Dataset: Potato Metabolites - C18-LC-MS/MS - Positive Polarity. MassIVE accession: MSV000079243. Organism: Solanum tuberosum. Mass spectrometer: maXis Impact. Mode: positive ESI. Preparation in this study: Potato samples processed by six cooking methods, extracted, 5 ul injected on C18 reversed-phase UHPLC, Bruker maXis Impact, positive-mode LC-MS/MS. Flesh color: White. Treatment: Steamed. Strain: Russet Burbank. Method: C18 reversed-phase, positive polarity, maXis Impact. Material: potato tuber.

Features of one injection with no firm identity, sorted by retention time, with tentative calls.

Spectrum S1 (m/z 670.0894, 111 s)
152.0566 100 C5H6N5O+
97.0287 28 C5H5O2+
622.0290 19 C17H18N7O15P2+ loss of C2H8O
191.0501 14
153.0581 12
135.0347 12
307.0307 11
110.0474 11
291.0247 11
403.0420 10
136.8559 9
364.0779 9
388.9989 9
424.9445 9
257.1436 8
420.0175 8
188.0962 8
215.1042 8
249.0083 8
277.1660 8
394.0110 8
174.0389 8 C6H8NO5+
422.2739 8
154.1974 7
334.0466 7
386.9858 7
501.0317 7
614.8555 7
483.0272 7
128.0470 7 C2H11NO3P+
167.0415 7
542.9901 7 C12H13N6O15P2+ loss of C7H13NO
281.0225 6
546.1266 6
230.0679 6
163.0972 6
Interpretation: Ion C19H26N7O16P2+, likely [M+H]+ of C19H25N7O16P2; structure open.
Candidates for C19H25N7O16P2 [M+H]+, with the chance of each: Nc1nc2c(ncn2C2OC(CO)C(OP(=O)(O)OCC3OC(n4ccc(=O)[nH]c4=O)C(O)C3OP(=O)(O)O)C2O)c(=O)[nH]1 0.22; Nc1nc2c(ncn2C2OC(COP(=O)(O)O)C(OP(=O)(O)OCC3OC(n4ccc(=O)[nH]c4=O)C(O)C3O)C2O)c(=O)[nH]1 0.12; Nc1nc2c(ncn2C2OC(COP(=O)(O)OP(=O)(O)OCC3OC(n4ccc(=O)[nH]c4=O)C(O)C3O)C(O)C2O)c(=O)[nH]1 0.09; Nc1nc2c(ncn2C2OC(COP(=O)(O)O)C(O)C2OP(=O)(O)OCC2OC(n3ccc(=O)[nH]c3=O)C(O)C2O)c(=O)[nH]1 0.08; Nc1nc2c(ncn2C2OC(COP(=O)(O)OC3C(CO)OC(n4ccc(=O)[nH]c4=O)C3O)C(OP(=O)(O)O)C2O)c(=O)[nH]1 0.06; not listed 0.43

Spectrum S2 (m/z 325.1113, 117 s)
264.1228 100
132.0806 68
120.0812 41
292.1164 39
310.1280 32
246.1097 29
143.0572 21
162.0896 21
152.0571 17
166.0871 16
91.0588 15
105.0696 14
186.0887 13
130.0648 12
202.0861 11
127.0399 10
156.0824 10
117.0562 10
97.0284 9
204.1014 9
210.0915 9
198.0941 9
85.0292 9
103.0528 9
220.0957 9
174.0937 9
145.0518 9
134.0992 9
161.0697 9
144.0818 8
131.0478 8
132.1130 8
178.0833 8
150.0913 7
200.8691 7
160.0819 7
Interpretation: Small ions: 132.1130 C5H14N3O+, 132.0806 C9H10N+, 130.0648 C9H8N+, 120.0812 C8H10N+, 105.0696 C8H9+, 85.0292 C4H5O2+. Commonly read as 120.0812 (phenylalanine immonium), though other structures fit. Formula: undetermined. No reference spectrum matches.

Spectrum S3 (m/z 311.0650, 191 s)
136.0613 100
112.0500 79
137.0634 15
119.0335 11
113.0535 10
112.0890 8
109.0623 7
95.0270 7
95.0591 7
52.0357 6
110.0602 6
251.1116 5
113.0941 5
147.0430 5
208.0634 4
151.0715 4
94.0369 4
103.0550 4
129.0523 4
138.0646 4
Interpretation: Small ions: 112.0500 C4H6N3O+, 110.0602 C6H8NO+. Formula: undetermined. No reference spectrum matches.

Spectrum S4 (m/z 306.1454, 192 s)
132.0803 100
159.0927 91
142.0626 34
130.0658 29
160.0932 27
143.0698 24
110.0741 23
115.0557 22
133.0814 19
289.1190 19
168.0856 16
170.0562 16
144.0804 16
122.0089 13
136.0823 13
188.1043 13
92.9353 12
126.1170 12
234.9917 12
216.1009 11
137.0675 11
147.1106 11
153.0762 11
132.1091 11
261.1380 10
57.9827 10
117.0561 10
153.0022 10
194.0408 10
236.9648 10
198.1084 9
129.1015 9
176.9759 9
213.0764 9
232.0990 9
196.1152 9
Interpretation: Ion C15H20N3O4+, likely [M+H]+ of C15H19N3O4; structure open.

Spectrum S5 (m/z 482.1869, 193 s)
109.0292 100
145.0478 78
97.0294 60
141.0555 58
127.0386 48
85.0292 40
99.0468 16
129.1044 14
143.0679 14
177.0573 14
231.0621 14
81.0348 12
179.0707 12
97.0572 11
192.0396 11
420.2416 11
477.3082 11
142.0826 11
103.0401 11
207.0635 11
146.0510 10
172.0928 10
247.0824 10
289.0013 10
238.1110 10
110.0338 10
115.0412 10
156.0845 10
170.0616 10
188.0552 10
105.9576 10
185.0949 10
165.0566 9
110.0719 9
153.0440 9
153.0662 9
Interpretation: Small ions: 109.0292 C6H5O2+, 85.0292 C4H5O2+. Formula: undetermined. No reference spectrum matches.

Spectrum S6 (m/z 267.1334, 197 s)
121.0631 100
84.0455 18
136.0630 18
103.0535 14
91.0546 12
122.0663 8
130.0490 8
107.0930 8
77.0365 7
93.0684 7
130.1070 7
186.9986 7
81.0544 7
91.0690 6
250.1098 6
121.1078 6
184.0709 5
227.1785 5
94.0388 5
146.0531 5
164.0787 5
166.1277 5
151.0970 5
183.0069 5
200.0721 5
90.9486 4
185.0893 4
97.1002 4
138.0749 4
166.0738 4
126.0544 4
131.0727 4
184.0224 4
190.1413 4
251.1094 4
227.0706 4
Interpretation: Best ion formula, uncertain: C13H19N2O4+. Much of the strong signal is not assigned to this ion.

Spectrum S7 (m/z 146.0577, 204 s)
91.0543 100 C7H7+ loss of H2NNaO
117.0554 82
118.0615 58
144.0768 36
115.0529 33
90.0473 25 C7H6+•
89.0388 20 C7H5+ loss of H4NNaO
143.0724 17
116.0526 14
92.0571 11
103.0556 11
92.0707 10
143.1801 8
116.0830 7
128.0544 6
143.1040 6
117.0899 6
119.0620 6
127.0502 5
118.0968 5
Interpretation: Best ion formula, uncertain: C7H9NNaO+. The call may need more than this one scan.

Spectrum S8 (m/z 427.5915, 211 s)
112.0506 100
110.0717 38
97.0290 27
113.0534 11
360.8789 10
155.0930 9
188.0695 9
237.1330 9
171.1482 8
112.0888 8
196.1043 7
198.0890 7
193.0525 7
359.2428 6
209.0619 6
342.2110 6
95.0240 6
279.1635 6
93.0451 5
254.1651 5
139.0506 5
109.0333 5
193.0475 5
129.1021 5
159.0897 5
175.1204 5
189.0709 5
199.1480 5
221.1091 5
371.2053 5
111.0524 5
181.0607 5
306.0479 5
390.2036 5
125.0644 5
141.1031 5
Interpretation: Small ions: 97.0290 C5H5O2+, 95.0240 C4H3N2O+. Formula: undetermined. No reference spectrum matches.

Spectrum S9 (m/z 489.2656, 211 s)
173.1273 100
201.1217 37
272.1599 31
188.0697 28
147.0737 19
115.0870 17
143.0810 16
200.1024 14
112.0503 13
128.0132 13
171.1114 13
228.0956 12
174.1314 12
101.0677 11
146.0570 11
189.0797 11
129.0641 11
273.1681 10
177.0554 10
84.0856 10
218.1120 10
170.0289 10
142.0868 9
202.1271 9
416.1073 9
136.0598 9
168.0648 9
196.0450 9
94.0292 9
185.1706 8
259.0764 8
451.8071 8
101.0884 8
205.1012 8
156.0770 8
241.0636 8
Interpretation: Small ions: 143.0810 C6H11N2O2+, 142.0868 C7H12NO2+, 115.0870 C5H11N2O+, 112.0503 C4H6N3O+, 94.0292 C5H4NO+. Formula: undetermined. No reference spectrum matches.

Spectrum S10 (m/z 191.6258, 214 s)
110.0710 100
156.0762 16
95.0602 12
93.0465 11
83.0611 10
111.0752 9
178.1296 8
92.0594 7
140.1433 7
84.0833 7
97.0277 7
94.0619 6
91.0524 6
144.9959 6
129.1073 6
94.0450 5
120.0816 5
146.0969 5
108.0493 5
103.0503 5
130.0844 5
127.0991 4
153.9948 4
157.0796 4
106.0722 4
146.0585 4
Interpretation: Formula: undetermined. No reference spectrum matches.

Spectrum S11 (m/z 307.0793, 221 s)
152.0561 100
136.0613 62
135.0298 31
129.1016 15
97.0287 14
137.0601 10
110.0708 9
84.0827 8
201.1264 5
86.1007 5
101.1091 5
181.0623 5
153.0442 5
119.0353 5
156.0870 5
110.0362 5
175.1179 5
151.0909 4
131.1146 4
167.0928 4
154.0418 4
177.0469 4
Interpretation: Small ions: 110.0708 C5H8N3+, 97.0287 C5H5O2+. Candidate ion formulas, none certain: C11H11N6O5+ (72% of fragment height). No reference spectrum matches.

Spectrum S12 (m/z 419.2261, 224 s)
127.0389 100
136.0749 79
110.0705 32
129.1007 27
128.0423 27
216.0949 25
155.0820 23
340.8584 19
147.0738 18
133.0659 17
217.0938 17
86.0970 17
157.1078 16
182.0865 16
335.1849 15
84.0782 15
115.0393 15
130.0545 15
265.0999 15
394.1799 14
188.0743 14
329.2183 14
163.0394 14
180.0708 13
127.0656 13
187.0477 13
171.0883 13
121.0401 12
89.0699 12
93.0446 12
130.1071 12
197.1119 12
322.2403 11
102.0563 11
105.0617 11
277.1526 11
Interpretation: Small ions: 157.1078 C6H13N4O+, 115.0393 C5H7O3+, 110.0705 C5H8N3+, 93.0446 C5H5N2+, 86.0970 C5H12N+. Commonly read as 110.0705 (histidine immonium), 86.0970 (leucine or isoleucine immonium), though other structures fit. Formula: undetermined. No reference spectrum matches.

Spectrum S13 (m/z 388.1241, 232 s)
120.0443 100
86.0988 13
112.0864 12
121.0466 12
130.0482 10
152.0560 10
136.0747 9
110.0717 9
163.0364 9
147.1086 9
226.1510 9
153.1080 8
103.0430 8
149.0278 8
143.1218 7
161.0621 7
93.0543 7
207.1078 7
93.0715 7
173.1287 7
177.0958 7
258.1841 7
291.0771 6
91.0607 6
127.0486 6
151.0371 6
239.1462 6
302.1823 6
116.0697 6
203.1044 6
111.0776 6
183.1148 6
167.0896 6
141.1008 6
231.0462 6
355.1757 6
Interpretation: Small ions: 116.0697 C5H10NO2+, 112.0864 C5H10N3+, 93.0543 C3H9O3+. Formula: undetermined. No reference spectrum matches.

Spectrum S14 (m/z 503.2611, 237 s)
257.1393 100
110.0716 88 C5H8N3+
285.1329 75
216.0977 36 C8H14N3O4+
212.1153 35
366.1922 34
242.1499 34 C11H20N3O3+
243.1338 29
244.0905 28 C7H12N6O4+•
120.0805 28 C8H10N+
197.1279 20 C10H17N2O2+
286.1373 20
132.1029 19
219.1485 19 C13H19N2O+
258.1445 18
199.0706 16 C8H11N2O4+
260.1596 15 C11H22N3O4+
372.1546 15 C19H22N3O5+ loss of C5H13N3O
503.2597 15 C24H35N6O6+ (precursor)
384.2001 15 C17H28N4O6+•
227.0667 14
102.0570 13
111.0735 12
129.0996 12
247.1393 12 C9H19N4O4+
138.0668 12 C6H8N3O+
225.1703 11 C11H21N4O+
261.1202 11 C9H17N4O5+
364.1465 10
240.1053 9
268.0994 9
157.1076 8 C6H13N4O+
181.0581 8
226.0812 8 C9H12N3O4+
320.0867 8 C14H14N3O6+ loss of C10H21N3
84.0438 8 C4H6NO+
Interpretation: Best ion formula, uncertain: C24H35N6O6+.

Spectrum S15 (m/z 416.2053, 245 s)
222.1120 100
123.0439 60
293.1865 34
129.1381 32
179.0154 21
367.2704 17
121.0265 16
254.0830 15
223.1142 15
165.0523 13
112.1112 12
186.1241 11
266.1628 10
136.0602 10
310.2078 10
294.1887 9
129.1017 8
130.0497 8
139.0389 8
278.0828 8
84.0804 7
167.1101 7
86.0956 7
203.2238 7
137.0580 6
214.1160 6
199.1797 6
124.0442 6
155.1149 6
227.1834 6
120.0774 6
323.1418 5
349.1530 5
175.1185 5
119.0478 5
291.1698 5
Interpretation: Small ions: 130.0497 C5H8NO3+, 129.1381 C7H17N2+, 112.1112 C7H14N+, 86.0956 C5H12N+, 84.0804 C5H10N+. Formula: undetermined. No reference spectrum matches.

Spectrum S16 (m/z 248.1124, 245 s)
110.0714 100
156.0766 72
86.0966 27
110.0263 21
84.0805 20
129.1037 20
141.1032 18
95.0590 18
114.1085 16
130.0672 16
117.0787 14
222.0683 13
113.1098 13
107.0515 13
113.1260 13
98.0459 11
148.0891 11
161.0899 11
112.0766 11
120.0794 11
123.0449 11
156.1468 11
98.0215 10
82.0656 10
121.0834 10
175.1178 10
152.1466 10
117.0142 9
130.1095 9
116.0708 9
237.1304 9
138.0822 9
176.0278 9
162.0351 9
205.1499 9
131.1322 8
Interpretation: Small ions: 116.0708 C5H10NO2+, 86.0966 C5H12N+, 84.0805 C5H10N+, 82.0656 C5H8N+. Commonly read as 86.0966 (leucine or isoleucine immonium), 84.0805 (lysine or pipecolate immonium), though other structures fit. Formula: undetermined. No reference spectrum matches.
